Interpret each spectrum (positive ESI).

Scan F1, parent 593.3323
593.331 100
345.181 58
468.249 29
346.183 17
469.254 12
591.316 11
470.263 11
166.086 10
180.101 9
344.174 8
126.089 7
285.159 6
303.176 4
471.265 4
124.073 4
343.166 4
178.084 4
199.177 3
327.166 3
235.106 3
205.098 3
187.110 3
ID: [M+H]+ of C33H44N4O6; best candidate, uncertain: Urobilinogen, CCC1=C(C)C(Cc2[nH]c(Cc3[nH]c(CC4NC(=O)C(C)=C4CC)c(C)c3CCC(=O)O)c(CCC(=O)O)c2C)NC1=O. Class: Tetrapyrroles and derivatives. Elutes at 257 s.
Candidates for C33H44N4O6 [M+H]+, with the chance of each: Urobilinogen, CCC1=C(C)C(Cc2[nH]c(Cc3[nH]c(CC4NC(=O)C(C)=C4CC)c(C)c3CCC(=O)O)c(CCC(=O)O)c2C)NC1=O, p=55%; CCC=C(C)C(Cc1[nH]c(C=C2N=C(CC3NC(=O)C(C)=C3CC)C(C)=C2CCC(=O)O)c(CCC(=O)O)c1C)NC=O, p=4%; CCC1=C(C)C(Cc2[nH]c(Cc3[nH]c(CC4NC(=O)C(CC)=C4C)c(C)c3CCC(=O)O)c(CCC(=O)O)c2C)NC1=O, p=4%; other, p=37%
Fragment ions: 166.086 = C9H12NO2+; 180.101 = C8H12N4O+•; 205.098 = C11H13N2O2+; 285.159 = C17H21N2O2+; 303.176 = C22H23O+; 327.166 = C14H23N4O5+; 343.166 = C19H23N2O4+; 344.174 = C22H22N3O+; 345.181 = C19H25N2O4+; 468.249 = C26H34N3O5+; 470.263 = C26H36N3O5+; 593.331 = C33H45N4O6+ (precursor)

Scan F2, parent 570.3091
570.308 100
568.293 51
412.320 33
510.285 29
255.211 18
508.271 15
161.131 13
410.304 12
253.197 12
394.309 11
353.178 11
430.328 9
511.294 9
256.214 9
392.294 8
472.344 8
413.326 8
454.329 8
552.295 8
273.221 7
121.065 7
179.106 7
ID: Likely formula C29H47NO8S ([M+H]+, ion C29H48NO8S+). This scan alone may not settle the call. Elutes at 261 s.
Fragment ions: 121.065 = C8H9O+; 179.106 = C11H15O2+; 255.211 = C19H27+; 273.221 = C19H29O+; 353.178 = C19H29O4S+; 392.294 = C27H38NO+; 394.309 = C27H40NO+; 410.304 = C27H40NO2+; 412.320 = C27H42NO2+; 413.326 = C24H45O5+; 454.329 = C26H46O6+•; 472.344 = C29H46NO4+ loss of H2O4S; 508.271 = C27H42NO6S+ loss of C2H6O2; 510.285 = C27H44NO6S+ loss of C2H4O2; 511.294 = C27H45NO6S+•; 570.308 = C29H48NO8S+ (precursor)

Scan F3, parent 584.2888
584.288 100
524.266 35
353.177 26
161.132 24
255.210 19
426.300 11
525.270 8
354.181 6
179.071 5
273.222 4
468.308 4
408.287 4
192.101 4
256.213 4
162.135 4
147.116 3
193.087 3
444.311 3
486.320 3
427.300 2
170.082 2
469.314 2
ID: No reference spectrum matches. No formula scored well. Precursor loses C2H4O2 to 524.266. By mass alone: 170.082 C8H12NO3+, 161.132 C12H17+, 147.116 C11H15+. Elutes at 264 s.

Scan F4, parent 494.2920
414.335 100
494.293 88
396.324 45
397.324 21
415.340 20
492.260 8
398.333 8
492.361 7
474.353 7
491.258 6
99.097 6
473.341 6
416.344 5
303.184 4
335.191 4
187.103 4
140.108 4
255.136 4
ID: Likely formula C27H43NO5S ([M+H]+, ion C27H44NO5S+). Elutes at 265 s.
Fragment ions: 414.335 = C27H44NO2+ loss of SO3; 494.293 = C27H44NO5S+ (precursor)

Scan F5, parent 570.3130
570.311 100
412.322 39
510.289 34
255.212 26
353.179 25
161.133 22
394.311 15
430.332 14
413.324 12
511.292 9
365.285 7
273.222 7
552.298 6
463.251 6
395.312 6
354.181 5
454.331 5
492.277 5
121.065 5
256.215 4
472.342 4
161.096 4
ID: Likely formula C29H47NO8S ([M+H]+, ion C29H48NO8S+). Class: Steroids and steroid derivatives. Elutes at 265 s.
Fragment ions: 121.065 = C8H9O+; 161.096 = C11H13O+; 161.133 = C12H17+; 255.212 = C19H27+; 273.222 = C19H29O+; 353.179 = C19H29O4S+; 365.285 = C26H37O+; 394.311 = C27H40NO+; 430.332 = C27H44NO3+; 454.331 = C26H46O6+•; 463.251 = C26H39O5S+; 472.342 = C29H46NO4+ loss of H2O4S; 492.277 = C27H42NO5S+ loss of C2H6O3; 510.289 = C27H44NO6S+ loss of C2H4O2; 552.298 = C29H46NO7S+ loss of H2O; 570.311 = C29H48NO8S+ (precursor)

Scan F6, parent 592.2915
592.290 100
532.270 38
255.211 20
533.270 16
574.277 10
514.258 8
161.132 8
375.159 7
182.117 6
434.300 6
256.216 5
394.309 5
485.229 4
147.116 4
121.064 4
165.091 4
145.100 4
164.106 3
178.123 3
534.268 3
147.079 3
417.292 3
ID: Likely formula C29H47NO8S ([M+Na]+, ion C29H47NNaO8S+). Elutes at 265 s.
Fragment ions: 145.100 = C11H13+; 161.132 = C12H17+; 165.091 = C10H13O2+; 178.123 = C11H16NO+; 182.117 = C10H16NO2+; 255.211 = C19H27+; 375.159 = C19H28NaO4S+; 514.258 = C27H41NNaO5S+ loss of C2H6O3; 532.270 = C27H43NNaO6S+ loss of C2H4O2; 574.277 = C29H45NNaO7S+ loss of H2O; 592.290 = C29H47NNaO8S+ (precursor)

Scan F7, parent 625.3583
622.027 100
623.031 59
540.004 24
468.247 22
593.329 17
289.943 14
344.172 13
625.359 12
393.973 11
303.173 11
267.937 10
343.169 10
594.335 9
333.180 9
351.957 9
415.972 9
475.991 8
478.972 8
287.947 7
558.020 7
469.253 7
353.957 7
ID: Ion formula C34H49N4O7+; adduct and structure open. This scan alone may not settle the call. Much of the strong signal is not assigned to this ion. Elutes at 266 s.

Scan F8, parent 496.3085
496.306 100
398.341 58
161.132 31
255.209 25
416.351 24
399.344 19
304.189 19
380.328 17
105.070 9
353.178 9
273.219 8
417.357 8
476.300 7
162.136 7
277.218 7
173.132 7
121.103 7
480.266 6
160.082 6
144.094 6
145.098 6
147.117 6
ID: Likely formula C27H45NO5S ([M+H]+, ion C27H46NO5S+). Class: Steroids and steroid derivatives. Elutes at 275 s.
Candidates for C27H45NO5S [M+H]+, with the chance of each: CC1CCC2(NC1)OC1CC3C4CCC5CC(OS(=O)(=O)O)CCC5(C)C4CCC3(C)C1C2C (in silico), p=19%; other, p=81%
Fragment ions: 105.070 = C8H9+; 144.094 = C11H12+•; 147.117 = C11H15+; 161.132 = C12H17+; 173.132 = C13H17+; 277.218 = C18H29O2+; 304.189 = C18H26NO3+; 353.178 = C19H29O4S+; 398.341 = C27H44NO+ loss of H2O4S; 416.351 = C27H46NO2+ loss of SO3; 496.306 = C27H46NO5S+ (precursor)

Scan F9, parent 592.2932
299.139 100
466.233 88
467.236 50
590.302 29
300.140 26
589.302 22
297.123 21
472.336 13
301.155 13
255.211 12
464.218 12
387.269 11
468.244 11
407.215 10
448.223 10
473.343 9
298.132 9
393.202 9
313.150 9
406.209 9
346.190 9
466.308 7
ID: Best ion formula, uncertain: C29H47NNaO8S+. Another ion of the same compound would help confirm this. Elutes at 280 s.
Fragment ions: 255.211 = C19H27+; 298.132 = C11H24NO6S+; 467.236 = C24H37NO6S+•; 468.244 = C24H38NO6S+

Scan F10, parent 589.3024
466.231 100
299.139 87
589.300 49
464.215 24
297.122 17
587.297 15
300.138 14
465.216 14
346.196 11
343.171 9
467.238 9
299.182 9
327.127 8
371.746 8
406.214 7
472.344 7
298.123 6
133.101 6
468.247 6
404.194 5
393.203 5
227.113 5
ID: Likely formula C33H40N4O6 ([M+H]+, ion C33H41N4O6+). Class: Tetrapyrroles and derivatives. Elutes at 280 s.
Fragment ions: 133.101 = C10H13+; 227.113 = C9H15N4O3+; 297.122 = C17H17N2O3+; 299.139 = C17H19N2O3+; 300.138 = C21H18NO+; 343.171 = C24H23O2+; 346.196 = C15H28N3O6+; 393.203 = C20H29N2O6+; 465.216 = C30H29N2O3+; 466.231 = C26H32N3O5+; 468.247 = C26H34N3O5+

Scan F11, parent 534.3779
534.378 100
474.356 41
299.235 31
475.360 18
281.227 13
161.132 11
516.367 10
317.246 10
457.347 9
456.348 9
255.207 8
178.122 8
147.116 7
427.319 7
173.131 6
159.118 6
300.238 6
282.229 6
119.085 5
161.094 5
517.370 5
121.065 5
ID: Likely formula C31H51NO6 ([M+H]+, ion C31H52NO6+). Elutes at 282 s.
Fragment ions: 119.085 = C9H11+; 121.065 = C8H9O+; 147.116 = C11H15+; 159.118 = C12H15+; 161.132 = C12H17+; 178.122 = C11H16NO+; 281.227 = C21H29+; 317.246 = C21H33O2+; 427.319 = C28H43O3+; 456.348 = C29H46NO3+ loss of C2H6O3; 474.356 = C29H48NO4+ loss of C2H4O2; 516.367 = C31H50NO5+ loss of H2O; 534.378 = C31H52NO6+ (precursor)

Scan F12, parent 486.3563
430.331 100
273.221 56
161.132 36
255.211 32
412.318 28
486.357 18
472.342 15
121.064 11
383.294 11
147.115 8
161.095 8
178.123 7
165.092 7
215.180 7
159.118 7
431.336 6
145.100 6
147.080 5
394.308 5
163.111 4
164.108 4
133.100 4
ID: Best ion formula, uncertain: C30H48NO4+. Class: Steroids and steroid derivatives. Elutes at 284 s.
Candidates for C30H47NO4 [M+H]+, with the chance of each: CC(=O)OC1CCC2(C)C(CCC3C2CCC2(C)C3CC3OC4(CCC(C)CN4C=O)C(C)C32)C1, p=11%; CCC(=O)OC1CCC2(C)C(CCC3C2CCC2(C)C3CC3OC4(NCC(C)CC4=O)C(C)C32)C1 (in silico), p=4%; other, p=85%
Fragment ions: 121.064 = C8H9O+; 147.080 = C10H11O+; 161.095 = C11H13O+; 161.132 = C12H17+; 163.111 = C11H15O+; 164.108 = C10H14NO+; 165.092 = C10H13O2+; 178.123 = C11H16NO+; 215.180 = C16H23+; 255.211 = C19H27+; 273.221 = C19H29O+; 383.294 = C26H39O2+; 430.331 = C27H44NO3+ loss of C3H4O; 472.342 = C29H46NO4+ loss of CH2; 486.357 = C30H48NO4+ (precursor)

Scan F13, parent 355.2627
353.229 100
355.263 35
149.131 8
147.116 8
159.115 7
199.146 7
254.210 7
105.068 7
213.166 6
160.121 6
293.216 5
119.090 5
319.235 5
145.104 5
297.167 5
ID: Ion formula C24H35O2+; adduct and structure open. This scan alone may not settle the call. Much of the strong signal is not assigned to this ion. Elutes at 285 s.

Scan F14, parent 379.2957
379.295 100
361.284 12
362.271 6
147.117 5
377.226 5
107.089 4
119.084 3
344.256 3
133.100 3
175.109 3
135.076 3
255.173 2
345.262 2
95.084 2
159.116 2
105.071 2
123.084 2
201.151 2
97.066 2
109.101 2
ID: Best ion formula, uncertain: C22H39N2O3+. Elutes at 288 s.

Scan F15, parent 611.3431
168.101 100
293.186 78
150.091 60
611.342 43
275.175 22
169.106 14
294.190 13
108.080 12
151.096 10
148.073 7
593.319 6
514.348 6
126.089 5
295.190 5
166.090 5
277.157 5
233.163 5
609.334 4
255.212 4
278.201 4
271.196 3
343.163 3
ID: Likely formula C33H46N4O7 ([M+H]+, ion C33H47N4O7+). Class: Tetrapyrroles and derivatives. This scan alone may not settle the call. Elutes at 290 s.
Fragment ions: 108.080 = C7H10N+; 150.091 = C9H12NO+; 168.101 = C9H14NO2+; 233.163 = C14H21N2O+; 255.212 = C19H27+; 275.175 = C16H23N2O2+; 293.186 = C16H25N2O3+; 611.342 = C33H47N4O7+ (precursor)

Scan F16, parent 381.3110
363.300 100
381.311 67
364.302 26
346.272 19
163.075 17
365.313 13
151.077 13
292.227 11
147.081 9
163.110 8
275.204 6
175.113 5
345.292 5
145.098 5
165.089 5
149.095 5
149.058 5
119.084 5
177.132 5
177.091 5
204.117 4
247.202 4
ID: Best ion formula, uncertain: C22H41N2O3+. This scan alone may not settle the call. Elutes at 304 s.
Fragment ions: 145.098 = C6H13N2O2+; 147.081 = C10H11O+; 149.095 = C10H13O+; 163.075 = C10H11O2+; 177.091 = C11H13O2+; 247.202 = C12H27N2O3+; 292.227 = C18H30NO2+ loss of C4H11NO; 346.272 = C22H36NO2+ loss of H2O + NH3; 363.300 = C22H39N2O2+ loss of H2O; 381.311 = C22H41N2O3+ (precursor)

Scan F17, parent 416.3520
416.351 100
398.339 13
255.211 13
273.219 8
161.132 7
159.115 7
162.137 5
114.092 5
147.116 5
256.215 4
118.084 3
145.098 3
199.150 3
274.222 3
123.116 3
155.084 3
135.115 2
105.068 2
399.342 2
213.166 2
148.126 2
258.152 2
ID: Ion formula C27H46NO2+; adduct and structure open. This scan alone may not settle the call. Elutes at 305 s.

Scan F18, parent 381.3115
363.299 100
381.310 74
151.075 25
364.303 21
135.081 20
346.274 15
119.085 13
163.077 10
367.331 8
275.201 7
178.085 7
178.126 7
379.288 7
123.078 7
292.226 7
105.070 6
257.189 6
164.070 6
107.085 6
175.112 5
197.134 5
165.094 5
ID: Best ion formula, uncertain: C22H41N2O3+. Elutes at 306 s.
Fragment ions: 105.070 = C8H9+; 107.085 = C8H11+; 119.085 = C9H11+; 135.081 = C9H11O+; 151.075 = C9H11O2+; 164.070 = C9H10NO2+; 175.112 = C12H15O+; 292.226 = C18H30NO2+ loss of C4H11NO; 346.274 = C22H36NO2+ loss of H2O + NH3; 363.299 = C22H39N2O2+ loss of H2O; 381.310 = C22H41N2O3+ (precursor)

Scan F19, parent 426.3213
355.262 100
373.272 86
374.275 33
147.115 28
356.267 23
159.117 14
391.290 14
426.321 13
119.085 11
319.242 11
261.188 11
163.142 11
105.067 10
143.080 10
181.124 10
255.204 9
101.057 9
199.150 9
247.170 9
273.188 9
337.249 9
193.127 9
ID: cholic acid, CC(CCC(=O)O)C1CCC2C3C(O)CC4CC(O)CCC4(C)C3CC(O)C12C or a close isomer (C24H40O5, [M+NH4]+). Class: Steroids and steroid derivatives. This scan alone may not settle the call. Elutes at 312 s.
Candidates for C24H40O5 [M+NH4]+, with the chance of each: cholic acid, CC(CCC(=O)O)C1CCC2C3C(O)CC4CC(O)CCC4(C)C3CC(O)C12C, p=41%; Muricholic acid, CC(CCC(=O)O)C1CCC2C3C(O)C(O)C4CC(O)CCC4(C)C3CCC12C, p=9%; CC(CCC(=O)O)C1C(O)CC2C3C(O)CC4CCCCC4(C)C3CC(O)C21C, p=6%; CC(CCC(=O)O)C1CC(O)C2C3CCC4CC(O)CCC4(C)C3C(O)CC12C, p=4%; 1,3,12-Trihydroxycholan-24-oic acid, CC(CCC(=O)O)C1CCC2C3CCC4CC(O)CC(O)C4(C)C3CC(O)C12C, p=4%; other, p=36%
Fragment ions: 119.085 = C9H11+; 159.117 = C12H15+; 355.262 = C24H35O2+ loss of H9NO3; 373.272 = C24H37O3+ loss of 2 H2O + NH3; 426.321 = C24H44NO5+ (precursor)

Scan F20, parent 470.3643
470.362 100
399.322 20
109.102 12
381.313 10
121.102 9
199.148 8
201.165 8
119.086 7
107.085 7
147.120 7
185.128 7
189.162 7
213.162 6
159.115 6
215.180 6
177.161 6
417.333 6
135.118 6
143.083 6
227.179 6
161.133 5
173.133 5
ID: Best ion formula, uncertain: C30H48NO3+. Elutes at 316 s.

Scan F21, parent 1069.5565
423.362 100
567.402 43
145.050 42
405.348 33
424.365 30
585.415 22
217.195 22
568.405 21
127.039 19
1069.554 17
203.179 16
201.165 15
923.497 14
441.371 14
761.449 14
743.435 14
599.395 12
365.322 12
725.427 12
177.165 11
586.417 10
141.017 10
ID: Tentatively Soyasaponin bg, CC1=C(O)C(=O)CC(OC2CC(C)(C)CC3C4=CCC5C6(C)CCC(OC7OC(C(=O)O)C(O)C(O)C7OC7OC(CO)C(O)C(O)C7OC7OC(C)C(O)C(O)C7O)C(C)(CO)C6CCC5(C)C4(C)CCC23C)O1 or a related isomer (C54H84O21, [M+H]+). Elutes at 326 s.
Candidates for C54H84O21 [M+H]+, with the chance of each: Soyasaponin bg, CC1=C(O)C(=O)CC(OC2CC(C)(C)CC3C4=CCC5C6(C)CCC(OC7OC(C(=O)O)C(O)C(O)C7OC7OC(CO)C(O)C(O)C7OC7OC(C)C(O)C(O)C7O)C(C)(CO)C6CCC5(C)C4(C)CCC23C)O1, p=69%; other, p=31%
Fragment ions: 127.039 = C6H7O3+; 145.050 = C6H9O4+; 201.165 = C15H21+; 203.179 = C15H23+; 217.195 = C16H25+; 365.322 = C27H41+; 423.362 = C30H47O+; 441.371 = C30H49O2+; 599.395 = C36H55O7+; 743.435 = C42H63O11+; 923.497 = C48H75O17+; 1069.554 = C54H85O21+ (precursor)

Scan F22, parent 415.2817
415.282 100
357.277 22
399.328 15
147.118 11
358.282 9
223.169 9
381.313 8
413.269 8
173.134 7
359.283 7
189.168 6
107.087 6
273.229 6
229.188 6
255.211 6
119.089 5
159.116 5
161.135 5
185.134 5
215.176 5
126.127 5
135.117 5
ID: [M+Na]+ of C24H40O4; probably ChenoDeoxyCholic acid, CC(CCC(=O)O)C1CCC2C3C(O)CC4CC(O)CCC4(C)C3CCC12C or a near isomer. Elutes at 331 s.

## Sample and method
Organism: Homo sapiens
Instrument: maXis
Study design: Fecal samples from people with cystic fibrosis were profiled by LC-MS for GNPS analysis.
Sample metadata: material: feces; clinical group: cystic fibrosis
Data set: CF Fecal study
Accession: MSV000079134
